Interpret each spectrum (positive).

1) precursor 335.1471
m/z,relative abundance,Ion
159.0796,8,C11H11O+
173.0952,17,C12H13O+
187.1106,14,C13H15O+
201.0903,13,C13H13O2+
215.1058,16,C14H15O2+
229.0852,8,C14H13O3+
229.1217,21,C15H17O2+
257.1164,30,C16H17O3+ (C2H6O3 lost)
275.0894,13,C15H15O5+ (C3H8O lost)
289.1425,18,C17H21O4+ (CH2O2 lost)
303.1222,19,C17H19O5+ (CH4O lost)
317.1355,31,
317.1734,14,
335.1457,100,C18H23O6+ precursor
ID: Ion formula C18H23O6+; adduct and structure open. Estimated probability 0.94. It comes off at 6.0 min.

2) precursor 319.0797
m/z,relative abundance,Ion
185.0954,8,C13H13O+
213.1261,12,
227.1054,9,
241.1213,8,
254.0204,9,
255.1368,8,
259.0582,11,C14H11O5+ (C2H4O2 lost)
259.1317,11,
269.0432,56,C15H9O5+ (CH6O2 lost)
273.1469,12,
287.0537,100,C15H11O6+ (CH4O lost)
301.1065,9,
301.1423,16,
319.0790,42,C16H15O7+ precursor
ID: C16H15O7+; most likely C16H14O7 as [M+H]+. No structure assigned. Estimated probability 0.74. It comes off at 6.0 min.

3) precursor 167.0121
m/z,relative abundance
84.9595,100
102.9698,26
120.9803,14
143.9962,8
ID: Likely inorganic or metal-containing ion. Estimated probability 0.80. It comes off at 6.1 min.

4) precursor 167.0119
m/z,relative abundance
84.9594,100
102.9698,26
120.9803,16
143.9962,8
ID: Likely inorganic or metal-containing ion. Estimated probability 0.80. It comes off at 6.1 min.

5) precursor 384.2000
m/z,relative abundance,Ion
99.0801,5,C6H11O+
115.0747,6,C6H11O2+
117.0905,100,C6H13O2+
175.1321,37,C9H19O3+
193.1429,4,C9H21O4+
233.1733,9,C12H25O4+
251.1842,5,
303.1567,6,C18H23O4+ (CH7NO3 lost)
321.1688,7,C18H25O5+ (CH5NO2 lost)
331.1518,8,C19H23O5+ (2 H2O + NH3 lost)
349.1256,5,
349.1632,14,C19H25O6+ (H2O + NH3 lost)
367.1772,6,
367.2675,26,
ID: C19H30NO7+; most likely C19H26O7 as [M+NH4]+. No structure assigned. Estimated probability 0.89. It comes off at 6.2 min.

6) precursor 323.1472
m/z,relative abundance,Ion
161.0955,24,C11H13O+
185.0952,27,C13H13O+
199.1109,31,C14H15O+
203.1056,26,C13H15O2+
217.1224,46,
231.1007,29,C14H15O3+ (C3H8O3 lost)
245.1156,37,C15H17O3+ (C2H6O3 lost)
259.1318,24,C16H19O3+ (CH2O2 + H2O lost)
263.1261,35,C15H19O4+ (C2H4O2 lost)
277.1423,35,C16H21O4+ (CH2O2 lost)
291.1219,23,C16H19O5+ (CH4O lost)
305.1370,53,C17H21O5+ (H2O lost)
305.1725,24,
323.1457,100,C17H23O6+ precursor
ID: C17H23O6+; most likely C17H22O6 as [M+H]+. No structure assigned. Estimated probability 0.84. It comes off at 6.2 min.

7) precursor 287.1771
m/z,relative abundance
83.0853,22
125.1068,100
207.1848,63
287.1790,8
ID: Tentative formulas, best first: C14H27N2O2S+ 0.79. The first would be C14H26N2O2S as [M+H]+. If C14H27N2O2S+: fragment formulas: 207.1848 C13H23N2+, 125.1068 C7H13N2+, 83.0853 C6H11+. It comes off at 6.2 min.

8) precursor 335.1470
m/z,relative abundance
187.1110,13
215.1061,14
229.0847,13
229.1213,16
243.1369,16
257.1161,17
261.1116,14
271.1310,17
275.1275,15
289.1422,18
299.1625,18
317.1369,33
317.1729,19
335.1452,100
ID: Neutral losses: H2O to 317.1369, CH2O2 to 289.1422, CH2O2 + H2O to 271.1310. It comes off at 6.2 min.

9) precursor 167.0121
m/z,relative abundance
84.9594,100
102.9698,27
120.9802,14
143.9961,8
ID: Likely inorganic or metal-containing ion. Estimated probability 0.80. It comes off at 6.2 min.

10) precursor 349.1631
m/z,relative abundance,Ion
163.0746,10,C10H11O2+
171.1158,16,C13H15+
187.1110,16,C13H15O+
229.1214,16,C15H17O2+
243.1371,17,C16H19O2+
257.1165,15,C16H17O3+ (C3H8O3 lost)
271.1315,30,C17H19O3+ (C2H6O3 lost)
289.1416,26,C17H21O4+ (C2H4O2 lost)
303.1572,19,C18H23O4+ (CH2O2 lost)
313.1403,18,
331.1173,15,
331.1521,30,C19H23O5+ (H2O lost)
331.1889,15,
349.1623,100,C19H25O6+ precursor
ID: Ion formula C19H25O6+; adduct and structure open. A better scan would help confirm this. Estimated probability 0.97. It comes off at 6.4 min.

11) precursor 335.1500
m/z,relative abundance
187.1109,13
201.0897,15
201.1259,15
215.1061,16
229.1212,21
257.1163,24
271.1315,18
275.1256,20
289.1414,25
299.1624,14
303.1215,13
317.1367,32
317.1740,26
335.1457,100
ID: Not annotated. It comes off at 6.4 min.

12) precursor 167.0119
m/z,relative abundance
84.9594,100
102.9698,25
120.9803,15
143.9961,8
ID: Likely inorganic or metal-containing ion. Estimated probability 0.80. It comes off at 6.4 min.

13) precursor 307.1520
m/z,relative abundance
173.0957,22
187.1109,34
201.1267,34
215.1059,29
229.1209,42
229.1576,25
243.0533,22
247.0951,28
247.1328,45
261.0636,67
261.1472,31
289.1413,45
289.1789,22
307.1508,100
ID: Neutral losses: H2O to 289.1413, CH2O2 to 261.1472. It comes off at 6.5 min.

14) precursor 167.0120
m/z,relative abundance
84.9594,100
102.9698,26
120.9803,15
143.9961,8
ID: Likely inorganic or metal-containing ion. Estimated probability 0.80. It comes off at 6.5 min.

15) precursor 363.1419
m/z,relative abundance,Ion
95.0850,20,C7H11+
121.1006,21,C9H13+
187.1111,19,C13H15O+
271.1318,18,C17H19O3+ (C2H4O4 lost)
285.1469,18,C18H21O3+ (CH2O4 lost)
299.1264,30,C18H19O4+ (CH2O2 + H2O lost)
299.1624,21,
303.0854,21,C16H15O6+ (C3H8O lost)
303.1215,18,C17H19O5+ (C2H4O2 lost)
317.1726,17,
331.1183,14,
345.1315,53,C19H21O6+ (H2O lost)
345.1689,26,
363.1404,100,C19H23O7+ precursor
ID: C19H23O7+; most likely C19H22O7 as [M+H]+. No structure assigned. Estimated probability 0.83. It comes off at 6.6 min.
Structure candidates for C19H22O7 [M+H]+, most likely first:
  Nagilactone C, CC(C)c1oc(=O)cc2c1C(O)C1OC(=O)C3(C)C(O)C4OC4C2(C)C13: 26%
  COC(=O)CC1OC(=O)C=C2C3(C)CCCC4(C)C(=O)OC(C43)C3OC213: 4%
  CC(CO)C1OC(=O)C=C2C3(C)CC4OC4C4(C)C(=O)OC(C34)C3OC213: 4%
  something else: 66%

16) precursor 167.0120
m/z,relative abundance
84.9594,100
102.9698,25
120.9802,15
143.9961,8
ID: Likely inorganic or metal-containing ion. Estimated probability 0.80. It comes off at 6.6 min.

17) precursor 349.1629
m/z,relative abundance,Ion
161.0955,21,C11H13O+
187.1115,26,C13H15O+
205.1212,20,C13H17O2+
229.1222,12,C15H17O2+
243.1371,26,C16H19O2+
257.1165,23,C16H17O3+ (C3H8O3 lost)
271.1315,22,C17H19O3+ (C2H6O3 lost)
289.1062,16,C16H17O5+ (C3H8O lost)
289.1414,26,C17H21O4+ (C2H4O2 lost)
303.1573,16,C18H23O4+ (CH2O2 lost)
303.1923,18,
331.1522,23,C19H23O5+ (H2O lost)
331.1893,28,
349.1621,100,C19H25O6+ precursor
ID: Ion formula C19H25O6+; adduct and structure open. Estimated probability 1.00. It comes off at 6.8 min.

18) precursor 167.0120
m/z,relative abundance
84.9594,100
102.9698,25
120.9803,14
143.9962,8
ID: Likely inorganic or metal-containing ion. Estimated probability 0.80. It comes off at 6.8 min.

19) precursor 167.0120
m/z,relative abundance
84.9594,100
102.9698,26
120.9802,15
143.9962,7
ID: Likely inorganic or metal-containing ion. Estimated probability 0.80. It comes off at 6.9 min.

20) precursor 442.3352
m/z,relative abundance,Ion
115.0750,9,C6H11O2+
117.0904,100,C6H13O2+
175.1321,40,C9H19O3+
233.1737,10,C12H25O4+
251.1852,4,
425.3097,12,C21H45O8+ (NH3 lost)
ID: Likely PPG (7), CC(O)COC(C)COC(C)COC(C)COC(C)COC(C)COC(C)CO (C21H44O8, [M+NH4]+). Class: Organooxygen compounds. Estimated probability 0.76. It comes off at 6.9 min.
Structure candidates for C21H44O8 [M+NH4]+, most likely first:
  PPG (7), CC(O)COC(C)COC(C)COC(C)COC(C)COC(C)COC(C)CO: 76%
  CC(O)COCC(C)OCC(C)OCC(C)OCC(C)OCC(C)OCC(C)O: 4%
  something else: 20%

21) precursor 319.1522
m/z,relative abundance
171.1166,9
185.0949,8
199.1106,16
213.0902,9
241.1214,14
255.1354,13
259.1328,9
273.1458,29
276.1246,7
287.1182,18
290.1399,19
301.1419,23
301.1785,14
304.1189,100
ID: Neutral losses: H2O to 301.1419, CH2O2 + H2O to 255.1354. By mass alone: 171.1166 C13H15+. It comes off at 6.9 min.

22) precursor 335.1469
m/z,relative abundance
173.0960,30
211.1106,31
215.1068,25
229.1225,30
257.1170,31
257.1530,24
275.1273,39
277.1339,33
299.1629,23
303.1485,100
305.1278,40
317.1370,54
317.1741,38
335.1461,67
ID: Ion formula C18H23O6+; adduct and structure open. It comes off at 7.0 min.

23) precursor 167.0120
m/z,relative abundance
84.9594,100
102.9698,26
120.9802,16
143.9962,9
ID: Likely inorganic or metal-containing ion. Estimated probability 0.80. It comes off at 7.0 min.

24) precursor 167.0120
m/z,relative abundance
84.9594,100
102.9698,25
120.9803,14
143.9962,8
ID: Likely inorganic or metal-containing ion. Estimated probability 0.80. It comes off at 7.1 min.

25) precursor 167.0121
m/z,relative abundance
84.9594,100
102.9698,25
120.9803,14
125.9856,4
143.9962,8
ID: Likely inorganic or metal-containing ion. Estimated probability 0.80. It comes off at 7.2 min.

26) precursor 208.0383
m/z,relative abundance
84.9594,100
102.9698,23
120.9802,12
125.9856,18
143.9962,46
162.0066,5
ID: Likely calcium adduct ion: CaC7H10N3O2+. Estimated probability 0.80. It comes off at 7.2 min.

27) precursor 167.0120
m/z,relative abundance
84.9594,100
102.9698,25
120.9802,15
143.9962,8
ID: Likely inorganic or metal-containing ion. Estimated probability 0.80. It comes off at 7.4 min.

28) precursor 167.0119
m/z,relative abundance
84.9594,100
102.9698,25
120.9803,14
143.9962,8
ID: Likely inorganic or metal-containing ion. Estimated probability 0.80. It comes off at 7.5 min.

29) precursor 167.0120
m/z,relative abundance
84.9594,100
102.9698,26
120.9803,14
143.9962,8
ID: Likely inorganic or metal-containing ion. Estimated probability 0.80. It comes off at 7.5 min.

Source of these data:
Source given for the study: environmental samples
Acquired on: Q Exactive
Method: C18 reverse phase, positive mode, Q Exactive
Setting: Amazon rain-forest soil
Extract: solid phase extraction (PPL), methanol
Material: soil dissolved organic matter
Dataset: Soil DOM
MassIVE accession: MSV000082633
